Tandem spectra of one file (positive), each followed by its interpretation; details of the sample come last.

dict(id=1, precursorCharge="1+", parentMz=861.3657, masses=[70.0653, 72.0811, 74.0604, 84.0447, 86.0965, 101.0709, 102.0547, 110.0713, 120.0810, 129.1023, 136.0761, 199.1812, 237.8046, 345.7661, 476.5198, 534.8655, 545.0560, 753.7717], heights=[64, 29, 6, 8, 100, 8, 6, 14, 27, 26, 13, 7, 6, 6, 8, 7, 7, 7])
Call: By mass alone: 136.0761 C8H10NO+, 129.1023 C6H13N2O+, 120.0810 C8H10N+, 102.0547 C4H8NO2+, 101.0709 C4H9N2O+, 86.0965 C5H12N+, 84.0447 C4H6NO+, 74.0604 C3H8NO+, 72.0811 C4H10N+, 70.0653 C4H8N+. Possible markers: 120.0810 (phenylalanine immonium), 86.0965 (leucine or isoleucine immonium), 70.0653 (proline immonium). No confident formula. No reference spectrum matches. Eluted at 222 s.

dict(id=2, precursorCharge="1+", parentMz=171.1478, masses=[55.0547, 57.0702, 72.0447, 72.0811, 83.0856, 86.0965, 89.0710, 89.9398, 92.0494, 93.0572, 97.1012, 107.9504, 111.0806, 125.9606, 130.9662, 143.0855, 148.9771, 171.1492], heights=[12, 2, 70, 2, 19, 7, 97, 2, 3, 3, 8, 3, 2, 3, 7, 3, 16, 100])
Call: Ion C9H19N2O+, likely [M+H]+ of C9H18N2O; structure open. Eluted at 226 s.
Candidates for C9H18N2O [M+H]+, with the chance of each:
  27% 3-Cyclohexyl-1,1-dimethylurea, CN(C)C(=O)NC1CCCCC1
  73% something else
Peak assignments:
  171.1492 C9H19N2O+ (precursor)
  97.1012 C7H13+ loss of C2H6N2O
  89.0710 C3H9N2O+ loss of C6H10
  86.0965 C5H12N+ loss of C4H7NO
  83.0856 C6H11+ loss of C3H8N2O
  72.0447 C3H6NO+ loss of C6H13N
  55.0547 C4H7+

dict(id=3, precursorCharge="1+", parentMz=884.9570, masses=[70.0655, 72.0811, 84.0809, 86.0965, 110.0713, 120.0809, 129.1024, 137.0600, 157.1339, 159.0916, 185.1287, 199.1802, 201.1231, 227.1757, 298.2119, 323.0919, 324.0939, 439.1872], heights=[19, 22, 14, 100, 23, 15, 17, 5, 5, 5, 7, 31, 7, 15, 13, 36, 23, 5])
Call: By mass alone: 157.1339 C8H17N2O+, 129.1024 C6H13N2O+, 120.0809 C8H10N+, 86.0965 C5H12N+, 84.0809 C5H10N+, 72.0811 C4H10N+, 70.0655 C4H8N+. Possible markers: 120.0809 (phenylalanine immonium), 86.0965 (leucine or isoleucine immonium), 70.0655 (proline immonium). No confident formula. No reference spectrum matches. Eluted at 233 s.

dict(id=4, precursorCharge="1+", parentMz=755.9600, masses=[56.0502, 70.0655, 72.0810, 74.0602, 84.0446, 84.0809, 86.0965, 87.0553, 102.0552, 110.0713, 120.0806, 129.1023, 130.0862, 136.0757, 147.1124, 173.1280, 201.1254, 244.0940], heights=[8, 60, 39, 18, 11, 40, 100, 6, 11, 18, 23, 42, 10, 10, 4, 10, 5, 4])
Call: By mass alone: 129.1023 C6H13N2O+, 120.0806 C8H10N+, 102.0552 C4H8NO2+, 87.0553 C3H7N2O+, 86.0965 C5H12N+, 84.0809 C5H10N+, 84.0446 C4H6NO+, 74.0602 C3H8NO+, 72.0810 C4H10N+, 70.0655 C4H8N+, 56.0502 C3H6N+. Possible markers: 120.0806 (phenylalanine immonium), 86.0965 (leucine or isoleucine immonium), 84.0809 (lysine or pipecolate immonium). No confident formula. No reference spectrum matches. Eluted at 237 s.

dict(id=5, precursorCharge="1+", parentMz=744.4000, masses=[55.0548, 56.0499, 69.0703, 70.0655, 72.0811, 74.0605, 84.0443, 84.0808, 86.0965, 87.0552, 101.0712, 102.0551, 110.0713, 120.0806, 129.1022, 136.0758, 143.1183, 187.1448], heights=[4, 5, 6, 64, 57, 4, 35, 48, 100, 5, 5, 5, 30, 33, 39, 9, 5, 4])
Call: Ion formula probably C32H55N8O12+. What was isolated is the M+1 isotope of that ion. Eluted at 264 s.

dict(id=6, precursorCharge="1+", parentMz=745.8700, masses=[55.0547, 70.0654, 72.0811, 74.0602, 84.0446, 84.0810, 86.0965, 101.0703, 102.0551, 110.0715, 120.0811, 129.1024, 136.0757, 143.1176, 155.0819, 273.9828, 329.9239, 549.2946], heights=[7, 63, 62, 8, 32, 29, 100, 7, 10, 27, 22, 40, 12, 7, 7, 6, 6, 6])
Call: By mass alone: 129.1024 C6H13N2O+, 120.0811 C8H10N+, 102.0551 C4H8NO2+, 101.0703 C4H9N2O+, 86.0965 C5H12N+, 84.0810 C5H10N+, 84.0446 C4H6NO+, 74.0602 C3H8NO+, 72.0811 C4H10N+, 70.0654 C4H8N+, 55.0547 C4H7+. Possible markers: 120.0811 (phenylalanine immonium), 86.0965 (leucine or isoleucine immonium), 84.0810 (lysine or pipecolate immonium). No confident formula. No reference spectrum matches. Eluted at 266 s.

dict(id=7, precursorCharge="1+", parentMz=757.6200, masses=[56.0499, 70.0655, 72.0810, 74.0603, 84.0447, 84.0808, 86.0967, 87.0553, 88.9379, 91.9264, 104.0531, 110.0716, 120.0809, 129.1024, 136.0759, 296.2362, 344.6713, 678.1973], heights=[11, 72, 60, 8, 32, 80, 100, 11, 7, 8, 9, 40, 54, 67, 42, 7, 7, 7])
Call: By mass alone: 136.0759 C8H10NO+, 129.1024 C6H13N2O+, 120.0809 C8H10N+, 87.0553 C3H7N2O+, 86.0967 C5H12N+, 84.0808 C5H10N+, 84.0447 C4H6NO+, 74.0603 C3H8NO+, 72.0810 C4H10N+, 70.0655 C4H8N+, 56.0499 C3H6N+. Possible markers: 136.0759 (tyrosine immonium), 120.0809 (phenylalanine immonium), 86.0967 (leucine or isoleucine immonium). No confident formula. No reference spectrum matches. Eluted at 286 s.

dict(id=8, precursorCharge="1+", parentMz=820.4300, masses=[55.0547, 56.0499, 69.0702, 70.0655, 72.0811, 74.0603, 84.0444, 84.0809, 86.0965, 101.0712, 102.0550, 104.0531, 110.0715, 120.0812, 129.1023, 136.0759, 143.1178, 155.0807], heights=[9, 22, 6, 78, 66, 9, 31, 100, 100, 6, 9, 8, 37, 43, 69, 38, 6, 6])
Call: By mass alone: 136.0759 C8H10NO+, 129.1023 C6H13N2O+, 120.0812 C8H10N+, 102.0550 C4H8NO2+, 101.0712 C4H9N2O+, 86.0965 C5H12N+, 84.0809 C5H10N+, 84.0444 C4H6NO+, 74.0603 C3H8NO+, 72.0811 C4H10N+, 70.0655 C4H8N+, 69.0702 C5H9+, 56.0499 C3H6N+, 55.0547 C4H7+. Possible markers: 136.0759 (tyrosine immonium), 120.0812 (phenylalanine immonium), 86.0965 (leucine or isoleucine immonium). No confident formula. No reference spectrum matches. Eluted at 286 s.

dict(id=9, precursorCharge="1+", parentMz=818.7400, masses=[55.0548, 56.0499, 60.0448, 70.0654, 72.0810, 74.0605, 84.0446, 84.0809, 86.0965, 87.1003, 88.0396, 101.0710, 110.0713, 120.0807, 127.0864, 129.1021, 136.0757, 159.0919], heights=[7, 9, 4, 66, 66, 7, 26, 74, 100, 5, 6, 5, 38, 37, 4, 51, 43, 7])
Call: By mass alone: 159.0919 C10H11N2+, 120.0807 C8H10N+, 110.0713 C5H8N3+, 101.0710 C4H9N2O+, 88.0396 C3H6NO2+, 86.0965 C5H12N+, 84.0809 C5H10N+, 84.0446 C4H6NO+, 74.0605 C3H8NO+, 72.0810 C4H10N+, 70.0654 C4H8N+, 56.0499 C3H6N+, 55.0548 C4H7+. Possible markers: 120.0807 (phenylalanine immonium), 110.0713 (histidine immonium), 86.0965 (leucine or isoleucine immonium). No confident formula. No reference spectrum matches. Eluted at 290 s.

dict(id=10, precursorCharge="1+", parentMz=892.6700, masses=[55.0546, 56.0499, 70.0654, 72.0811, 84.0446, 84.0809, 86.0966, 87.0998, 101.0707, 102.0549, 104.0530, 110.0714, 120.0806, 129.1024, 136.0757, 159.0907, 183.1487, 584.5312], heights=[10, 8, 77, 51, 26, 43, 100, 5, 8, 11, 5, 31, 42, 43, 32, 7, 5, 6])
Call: By mass alone: 136.0757 C8H10NO+, 129.1024 C6H13N2O+, 120.0806 C8H10N+, 102.0549 C4H8NO2+, 101.0707 C4H9N2O+, 86.0966 C5H12N+, 84.0809 C5H10N+, 84.0446 C4H6NO+, 72.0811 C4H10N+, 70.0654 C4H8N+, 56.0499 C3H6N+, 55.0546 C4H7+. Possible markers: 136.0757 (tyrosine immonium), 120.0806 (phenylalanine immonium), 86.0966 (leucine or isoleucine immonium). No confident formula. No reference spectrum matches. Eluted at 291 s.

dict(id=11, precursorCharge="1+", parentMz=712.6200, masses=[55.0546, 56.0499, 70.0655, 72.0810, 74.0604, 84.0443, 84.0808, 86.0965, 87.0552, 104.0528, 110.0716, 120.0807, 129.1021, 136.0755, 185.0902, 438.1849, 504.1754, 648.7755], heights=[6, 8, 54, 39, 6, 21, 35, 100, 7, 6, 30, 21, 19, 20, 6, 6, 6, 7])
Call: By mass alone: 120.0807 C8H10N+, 87.0552 C3H7N2O+, 86.0965 C5H12N+, 84.0808 C5H10N+, 84.0443 C4H6NO+, 74.0604 C3H8NO+, 72.0810 C4H10N+, 70.0655 C4H8N+, 56.0499 C3H6N+, 55.0546 C4H7+. Possible markers: 120.0807 (phenylalanine immonium), 86.0965 (leucine or isoleucine immonium), 84.0808 (lysine or pipecolate immonium). Candidate ion formulas, none certain: C41H82N3O6+ 0.09. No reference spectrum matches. Eluted at 292 s.

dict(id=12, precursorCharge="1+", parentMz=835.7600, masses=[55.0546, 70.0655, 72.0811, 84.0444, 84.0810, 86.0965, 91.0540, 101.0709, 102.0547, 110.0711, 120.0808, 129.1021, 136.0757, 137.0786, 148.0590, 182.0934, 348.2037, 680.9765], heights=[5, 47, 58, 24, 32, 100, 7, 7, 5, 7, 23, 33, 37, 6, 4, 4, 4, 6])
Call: By mass alone: 120.0808 C8H10N+, 110.0711 C5H8N3+, 101.0709 C4H9N2O+, 91.0540 C7H7+, 86.0965 C5H12N+, 84.0810 C5H10N+, 84.0444 C4H6NO+, 72.0811 C4H10N+, 70.0655 C4H8N+, 55.0546 C4H7+. Possible markers: 120.0808 (phenylalanine immonium), 86.0965 (leucine or isoleucine immonium), 84.0810 (lysine or pipecolate immonium). No confident formula. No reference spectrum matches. Eluted at 308 s.

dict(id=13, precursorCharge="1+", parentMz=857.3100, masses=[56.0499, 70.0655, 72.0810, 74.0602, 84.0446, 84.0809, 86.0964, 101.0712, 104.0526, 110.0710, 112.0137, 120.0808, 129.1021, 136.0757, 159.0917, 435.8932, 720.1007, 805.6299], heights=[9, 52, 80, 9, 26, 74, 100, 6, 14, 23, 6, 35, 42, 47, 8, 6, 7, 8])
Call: By mass alone: 159.0917 C10H11N2+, 120.0808 C8H10N+, 110.0710 C5H8N3+, 101.0712 C4H9N2O+, 86.0964 C5H12N+, 84.0809 C5H10N+, 84.0446 C4H6NO+, 74.0602 C3H8NO+, 72.0810 C4H10N+, 70.0655 C4H8N+, 56.0499 C3H6N+. Possible markers: 120.0808 (phenylalanine immonium), 110.0710 (histidine immonium), 86.0964 (leucine or isoleucine immonium). No confident formula. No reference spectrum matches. Eluted at 314 s.

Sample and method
Source: Mus musculus
Acquired on: Q Exactive
Sample: material: colon; extract: methanol-water (1:1); method: reverse phase C18, positive ESI, Q Exactive
Data set: ABX 3D Mouse Plates 1-16
Accession: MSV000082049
